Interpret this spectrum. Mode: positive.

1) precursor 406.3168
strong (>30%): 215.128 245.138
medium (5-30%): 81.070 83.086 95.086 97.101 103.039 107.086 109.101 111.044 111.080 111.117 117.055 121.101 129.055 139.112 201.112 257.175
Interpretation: Ion formula probably C21H44NO6+. This ion alone may not settle the call. Elutes at 11.0 min.
Peak formulas, by exact mass: 215.128 C11H19O4+ | 201.112 C10H17O4+ | 139.112 C9H15O+ | 129.055 C6H9O3+ | 121.101 C9H13+ | 117.055 C5H9O3+ | 111.117 C8H15+ | 111.080 C7H11O+ | 111.044 C6H7O2+ | 109.101 C8H13+ | 107.086 C8H11+ | 103.039 C4H7O3+ | 97.101 C7H13+ | 95.086 C7H11+ | 83.086 C6H11+ | 81.070 C6H9+

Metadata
Source given for the study: environmental samples
Mass spectrometer: Q Exactive
Preparation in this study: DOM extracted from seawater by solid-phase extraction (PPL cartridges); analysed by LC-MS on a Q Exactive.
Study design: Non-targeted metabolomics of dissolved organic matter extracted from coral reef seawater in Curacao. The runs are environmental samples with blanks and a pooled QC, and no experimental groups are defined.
Extract: solid-phase extraction (PPL)
Setting: coral reef
Method: Q Exactive LC-MS
Material: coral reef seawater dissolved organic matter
Title: DOM - Curacao Coral Reef
MassIVE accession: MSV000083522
